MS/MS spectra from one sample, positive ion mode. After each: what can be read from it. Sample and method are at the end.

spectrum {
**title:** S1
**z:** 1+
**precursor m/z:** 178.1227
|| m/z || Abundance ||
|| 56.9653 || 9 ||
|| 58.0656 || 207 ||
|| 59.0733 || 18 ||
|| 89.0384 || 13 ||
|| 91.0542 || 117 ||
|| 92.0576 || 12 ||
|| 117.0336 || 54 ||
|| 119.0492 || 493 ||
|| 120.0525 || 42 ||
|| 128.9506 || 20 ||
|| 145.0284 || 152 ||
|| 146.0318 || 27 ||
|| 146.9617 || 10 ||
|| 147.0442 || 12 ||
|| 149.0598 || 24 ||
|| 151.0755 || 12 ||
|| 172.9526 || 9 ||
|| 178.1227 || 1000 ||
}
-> Likely formula C11H15NO ([M+H]+, ion C11H16NO+). A better scan would help confirm this. Retention 1.6 min.
Peak assignments: 58.0656: C3H8N+ (loss of C8H8O); 91.0542: C7H7+ (loss of C4H9NO); 119.0492: C8H7O+ (loss of C3H9N); 178.1227: precursor

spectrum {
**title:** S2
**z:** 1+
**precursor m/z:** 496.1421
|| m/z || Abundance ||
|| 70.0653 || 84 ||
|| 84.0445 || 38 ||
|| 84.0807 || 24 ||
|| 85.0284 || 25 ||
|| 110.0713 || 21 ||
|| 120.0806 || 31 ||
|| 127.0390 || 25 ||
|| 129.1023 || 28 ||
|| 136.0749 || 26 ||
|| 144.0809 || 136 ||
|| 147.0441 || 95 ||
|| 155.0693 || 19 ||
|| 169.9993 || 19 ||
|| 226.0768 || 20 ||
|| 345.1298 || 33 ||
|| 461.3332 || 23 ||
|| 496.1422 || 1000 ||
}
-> Small ions: 144.0809 C10H10N+, 129.1023 C6H13N2O+, 120.0806 C8H10N+, 110.0713 C5H8N3+, 85.0284 C4H5O2+, 84.0807 C5H10N+, 84.0445 C4H6NO+, 70.0653 C4H8N+. Retention 1.3 min.

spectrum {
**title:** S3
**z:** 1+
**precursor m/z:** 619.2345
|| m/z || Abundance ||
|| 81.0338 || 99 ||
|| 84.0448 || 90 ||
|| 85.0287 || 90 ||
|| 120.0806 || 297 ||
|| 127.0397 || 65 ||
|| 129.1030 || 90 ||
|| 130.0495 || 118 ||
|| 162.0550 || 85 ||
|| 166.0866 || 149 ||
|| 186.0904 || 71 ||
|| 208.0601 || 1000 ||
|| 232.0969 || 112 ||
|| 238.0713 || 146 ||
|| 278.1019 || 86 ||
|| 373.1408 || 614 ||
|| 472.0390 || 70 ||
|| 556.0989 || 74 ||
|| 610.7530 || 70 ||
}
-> Likely formula C26H38N2O15 ([M+H]+, ion C26H39N2O15+). A better scan would help confirm this. Retention 1.3 min.
Peak assignments: 81.0338: C5H5O+; 84.0448: C4H6NO+; 85.0287: C4H5O2+; 120.0806: C8H10N+; 129.1030: C6H13N2O+; 130.0495: C5H8NO3+; 162.0550: C9H8NO2+; 166.0866: C9H12NO2+; 186.0904: C12H12NO+; 208.0601: C10H10NO4+; 232.0969: C13H14NO3+; 238.0713: C11H12NO5+; 278.1019: C14H16NO5+

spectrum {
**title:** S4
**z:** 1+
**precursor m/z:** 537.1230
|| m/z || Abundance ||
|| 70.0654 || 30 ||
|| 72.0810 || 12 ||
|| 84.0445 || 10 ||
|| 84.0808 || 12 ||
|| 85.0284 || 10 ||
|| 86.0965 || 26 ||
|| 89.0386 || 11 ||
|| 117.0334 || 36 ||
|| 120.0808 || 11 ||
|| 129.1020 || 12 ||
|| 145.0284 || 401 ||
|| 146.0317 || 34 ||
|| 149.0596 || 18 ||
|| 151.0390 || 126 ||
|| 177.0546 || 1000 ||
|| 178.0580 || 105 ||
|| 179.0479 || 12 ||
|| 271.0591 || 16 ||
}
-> Ion formula probably C24H25O14+. Retention 2.3 min.
Peak assignments: 145.0284: C9H5O2+; 151.0390: C8H7O3+; 177.0546: C10H9O3+

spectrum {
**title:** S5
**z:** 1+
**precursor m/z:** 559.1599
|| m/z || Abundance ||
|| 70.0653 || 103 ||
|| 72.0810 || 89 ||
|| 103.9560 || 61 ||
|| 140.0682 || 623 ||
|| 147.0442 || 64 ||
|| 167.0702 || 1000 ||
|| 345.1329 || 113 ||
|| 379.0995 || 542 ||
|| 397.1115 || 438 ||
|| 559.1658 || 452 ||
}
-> Small ions: 72.0810 C4H10N+, 70.0653 C4H8N+. Retention 1.2 min.

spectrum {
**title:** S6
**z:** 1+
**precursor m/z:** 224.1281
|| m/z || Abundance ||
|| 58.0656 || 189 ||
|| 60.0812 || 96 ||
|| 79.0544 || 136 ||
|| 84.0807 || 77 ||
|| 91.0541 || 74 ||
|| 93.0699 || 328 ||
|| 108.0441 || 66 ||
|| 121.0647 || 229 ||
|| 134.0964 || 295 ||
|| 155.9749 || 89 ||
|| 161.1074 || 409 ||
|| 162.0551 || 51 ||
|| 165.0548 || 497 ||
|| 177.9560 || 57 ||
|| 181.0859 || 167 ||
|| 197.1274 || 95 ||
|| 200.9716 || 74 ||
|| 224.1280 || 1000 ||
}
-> Composition C12H18NO3+; not identified further. A better scan would help confirm this. Retention 1.3 min.
Peak assignments: 58.0656: C3H8N+ (loss of C9H10O3); 60.0812: C3H10N+ (loss of C9H8O3); 79.0544: C6H7+ (loss of C6H11NO3); 84.0807: C5H10N+ (loss of C7H8O3); 91.0541: C7H7+ (loss of C5H11NO3); 93.0699: C7H9+ (loss of C5H9NO3); 108.0441: C6H6NO+ (loss of C6H12O2); 121.0647: C8H9O+ (loss of C4H9NO2); 134.0964: C9H12N+ (loss of C3H6O3); 162.0551: C9H8NO2+ (loss of C3H10O); 165.0548: C9H9O3+ (loss of C3H9N); 181.0859: C10H13O3+ (loss of C2H5N); 224.1280: precursor

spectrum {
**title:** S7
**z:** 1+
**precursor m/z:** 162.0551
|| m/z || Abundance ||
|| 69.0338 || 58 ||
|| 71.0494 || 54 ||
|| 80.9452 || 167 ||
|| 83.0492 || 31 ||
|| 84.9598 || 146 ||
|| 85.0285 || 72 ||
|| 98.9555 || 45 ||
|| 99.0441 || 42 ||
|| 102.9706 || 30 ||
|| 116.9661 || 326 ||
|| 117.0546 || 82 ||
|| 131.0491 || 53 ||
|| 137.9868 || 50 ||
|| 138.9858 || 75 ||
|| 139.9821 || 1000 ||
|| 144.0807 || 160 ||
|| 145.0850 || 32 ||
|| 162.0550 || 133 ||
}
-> Ion formula probably C9H8NO2+. Possibly formed in the source. Some main peaks are unassigned, so the spectrum may be mixed. Retention 1.4 min.

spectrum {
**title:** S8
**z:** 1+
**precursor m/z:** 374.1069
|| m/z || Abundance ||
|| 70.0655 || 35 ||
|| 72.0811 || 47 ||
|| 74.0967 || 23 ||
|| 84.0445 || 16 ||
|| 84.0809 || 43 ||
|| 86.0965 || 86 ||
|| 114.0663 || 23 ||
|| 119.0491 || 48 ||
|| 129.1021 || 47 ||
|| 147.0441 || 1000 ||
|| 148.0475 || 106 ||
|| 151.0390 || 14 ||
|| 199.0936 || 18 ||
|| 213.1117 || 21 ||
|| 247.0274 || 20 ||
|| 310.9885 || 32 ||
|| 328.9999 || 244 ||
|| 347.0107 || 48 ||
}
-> Ion formula probably C15H20NO10+. Retention 1.7 min.
Peak assignments: 119.0491: C8H7O+; 147.0441: C9H7O2+

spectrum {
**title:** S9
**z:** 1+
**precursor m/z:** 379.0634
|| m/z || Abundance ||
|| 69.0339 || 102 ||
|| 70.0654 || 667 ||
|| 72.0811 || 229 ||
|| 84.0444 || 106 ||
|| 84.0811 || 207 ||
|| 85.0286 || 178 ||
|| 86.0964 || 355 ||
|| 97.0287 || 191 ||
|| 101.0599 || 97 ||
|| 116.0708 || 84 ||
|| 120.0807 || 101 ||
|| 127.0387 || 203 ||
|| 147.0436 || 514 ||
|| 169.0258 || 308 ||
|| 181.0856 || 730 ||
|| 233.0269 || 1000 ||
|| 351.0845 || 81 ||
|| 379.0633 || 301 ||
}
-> Small ions: 120.0807 C8H10N+, 116.0708 C5H10NO2+, 101.0599 C5H9O2+, 97.0287 C5H5O2+, 86.0964 C5H12N+, 85.0286 C4H5O2+, 84.0811 C5H10N+, 84.0444 C4H6NO+, 72.0811 C4H10N+, 70.0654 C4H8N+, 69.0339 C4H5O+. Retention 1.4 min.

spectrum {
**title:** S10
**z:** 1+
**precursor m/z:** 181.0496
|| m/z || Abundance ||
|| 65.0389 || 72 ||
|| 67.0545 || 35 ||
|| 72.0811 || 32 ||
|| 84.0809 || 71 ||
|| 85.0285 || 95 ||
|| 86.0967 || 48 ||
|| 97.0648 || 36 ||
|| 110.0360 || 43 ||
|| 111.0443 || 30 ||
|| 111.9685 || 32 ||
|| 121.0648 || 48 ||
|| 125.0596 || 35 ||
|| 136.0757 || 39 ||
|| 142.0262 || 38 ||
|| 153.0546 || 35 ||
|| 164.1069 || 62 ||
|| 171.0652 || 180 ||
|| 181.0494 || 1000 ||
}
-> Losses from the precursor: CO to 153.0546. Small ions: 153.0546 C8H9O3+, 121.0648 C8H9O+, 111.0443 C6H7O2+, 85.0285 C4H5O2+, 67.0545 C5H7+, 65.0389 C5H5+. Retention 1.2 min.

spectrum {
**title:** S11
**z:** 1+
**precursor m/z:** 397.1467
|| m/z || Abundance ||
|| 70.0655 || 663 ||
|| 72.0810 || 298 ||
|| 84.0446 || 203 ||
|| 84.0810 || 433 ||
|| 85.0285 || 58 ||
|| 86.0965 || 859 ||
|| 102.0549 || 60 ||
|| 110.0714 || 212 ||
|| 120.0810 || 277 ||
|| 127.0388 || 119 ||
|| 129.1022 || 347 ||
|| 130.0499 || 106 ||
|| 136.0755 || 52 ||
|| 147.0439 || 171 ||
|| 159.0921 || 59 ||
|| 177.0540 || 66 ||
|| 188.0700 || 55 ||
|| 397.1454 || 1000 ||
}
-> Ranked ion formulas (unconfirmed): C15H21N6O7+ (100% of fragment height). Small ions: 159.0921 C10H11N2+, 130.0499 C5H8NO3+, 120.0810 C8H10N+, 102.0549 C4H8NO2+, 86.0965 C5H12N+, 85.0285 C4H5O2+, 84.0810 C5H10N+, 84.0446 C4H6NO+, 72.0810 C4H10N+, 70.0655 C4H8N+. Retention 1.9 min.

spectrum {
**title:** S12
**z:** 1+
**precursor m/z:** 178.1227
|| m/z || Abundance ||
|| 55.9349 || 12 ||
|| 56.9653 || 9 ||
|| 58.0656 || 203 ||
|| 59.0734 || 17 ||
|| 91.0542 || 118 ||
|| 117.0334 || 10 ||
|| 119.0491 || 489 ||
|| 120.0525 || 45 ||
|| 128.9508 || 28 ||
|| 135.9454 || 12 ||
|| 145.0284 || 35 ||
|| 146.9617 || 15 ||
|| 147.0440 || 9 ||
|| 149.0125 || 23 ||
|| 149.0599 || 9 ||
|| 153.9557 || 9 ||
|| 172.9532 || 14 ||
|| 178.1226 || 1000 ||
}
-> Composition C11H16NO+; not identified further. A better scan would help confirm this. Retention 1.2 min.
Peak assignments: 58.0656: C3H8N+ (loss of C8H8O); 91.0542: C7H7+ (loss of C4H9NO); 119.0491: C8H7O+ (loss of C3H9N); 178.1226: precursor
Candidates for C11H16NO [M]+, with the chance of each: (2-formylphenyl)methyl-trimethylazanium, C[N+](C)(C)Cc1ccccc1C=O: 0.34; (3-formylphenyl)methyl-trimethylazanium, C[N+](C)(C)Cc1cccc(C=O)c1: 0.17; trimethyl(phenacyl)azanium, C[N+](C)(C)CC(=O)c1ccccc1: 0.07; (4-formylphenyl)methyl-trimethylazanium, C[N+](C)(C)Cc1ccc(C=O)cc1: 0.05; other: 0.37

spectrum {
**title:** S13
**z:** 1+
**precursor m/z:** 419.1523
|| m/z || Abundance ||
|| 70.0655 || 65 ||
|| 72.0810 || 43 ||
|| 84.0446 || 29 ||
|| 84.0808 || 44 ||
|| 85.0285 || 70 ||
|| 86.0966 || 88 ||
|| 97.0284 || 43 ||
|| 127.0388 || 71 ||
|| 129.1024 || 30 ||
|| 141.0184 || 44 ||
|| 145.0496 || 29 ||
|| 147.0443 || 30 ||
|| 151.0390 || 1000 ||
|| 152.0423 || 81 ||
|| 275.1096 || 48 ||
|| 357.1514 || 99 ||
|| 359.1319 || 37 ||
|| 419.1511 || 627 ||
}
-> Likely formula C16H28O11 ([M+Na]+, ion C16H28NaO11+). Retention 1.7 min.
Peak assignments: 85.0285: C4H5O2+; 97.0284: C5H5O2+; 141.0184: C6H5O4+; 151.0390: C8H7O3+; 275.1096: C10H20NaO7+ (loss of C6H8O4); 357.1514: C15H26NaO8+ (loss of CH2O3); 419.1511: precursor

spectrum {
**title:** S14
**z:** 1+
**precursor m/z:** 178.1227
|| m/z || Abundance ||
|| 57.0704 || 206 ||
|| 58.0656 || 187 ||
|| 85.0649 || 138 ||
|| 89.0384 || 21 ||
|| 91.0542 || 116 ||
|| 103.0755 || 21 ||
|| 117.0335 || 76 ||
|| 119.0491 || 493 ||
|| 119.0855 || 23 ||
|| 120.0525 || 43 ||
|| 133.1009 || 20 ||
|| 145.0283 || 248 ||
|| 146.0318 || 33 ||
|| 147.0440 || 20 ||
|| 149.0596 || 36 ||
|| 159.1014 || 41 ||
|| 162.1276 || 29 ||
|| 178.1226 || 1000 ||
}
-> Likely formula C11H16NO ([M]+, ion C11H16NO+). Retention 1.9 min.
Peak assignments: 57.0704: C4H9+ (loss of C7H7NO); 58.0656: C3H8N+ (loss of C8H8O); 85.0649: C5H9O+ (loss of C6H7N); 89.0384: C7H5+ (loss of C4H11NO); 91.0542: C7H7+ (loss of C4H9NO); 119.0491: C8H7O+ (loss of C3H9N); 119.0855: C9H11+ (loss of C2H5NO); 133.1009: C10H13+ (loss of CH3NO); 178.1226: precursor
Candidates for C11H16NO [M]+, with the chance of each: (3-formylphenyl)methyl-trimethylazanium, C[N+](C)(C)Cc1cccc(C=O)c1: 0.28; trimethyl(phenacyl)azanium, C[N+](C)(C)CC(=O)c1ccccc1: 0.17; (2-formylphenyl)methyl-trimethylazanium, C[N+](C)(C)Cc1ccccc1C=O: 0.10; (4-formylphenyl)methyl-trimethylazanium, C[N+](C)(C)Cc1ccc(C=O)cc1: 0.04; other: 0.41

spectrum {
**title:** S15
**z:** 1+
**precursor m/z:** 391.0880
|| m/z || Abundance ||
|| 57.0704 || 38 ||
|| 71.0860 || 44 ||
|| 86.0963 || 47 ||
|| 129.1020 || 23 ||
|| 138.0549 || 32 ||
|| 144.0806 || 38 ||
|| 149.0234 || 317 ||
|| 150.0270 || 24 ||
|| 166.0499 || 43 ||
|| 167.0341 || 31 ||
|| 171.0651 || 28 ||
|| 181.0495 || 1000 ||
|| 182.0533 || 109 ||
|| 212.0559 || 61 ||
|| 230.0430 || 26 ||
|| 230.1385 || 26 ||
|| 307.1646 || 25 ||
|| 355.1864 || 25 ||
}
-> Likely formula C15H18O12 ([M+H]+, ion C15H19O12+). Retention 1.2 min.
Peak assignments: 71.0860: C5H11+; 149.0234: C8H5O3+; 181.0495: C9H9O4+
Candidates for C15H18O12 [M+H]+, with the chance of each: COc1cc(C(=O)OC(C(=O)O)C(O)C(O)C(O)C(=O)O)cc(OC)c1O (in silico): 0.16; COc1cc(C(=O)O)cc(OC)c1OC(=O)C(O)C(O)C(O)C(O)C(=O)O (in silico): 0.04; COC(=O)C(O)C(O)C(O)C(OC(=O)c1c(C)cc(O)c(O)c1O)C(=O)O: 0.03; other: 0.77

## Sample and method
Organism or sample type: Mus musculus
Mass spectrometer: Q Exactive
Preparation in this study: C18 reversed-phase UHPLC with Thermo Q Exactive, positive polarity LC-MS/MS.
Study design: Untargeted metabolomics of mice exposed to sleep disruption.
Strain: C57BL/6N
Method: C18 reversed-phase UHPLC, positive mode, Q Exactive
Treatment: sleep disruption (group not specified)
Title: ONR MouseStudy
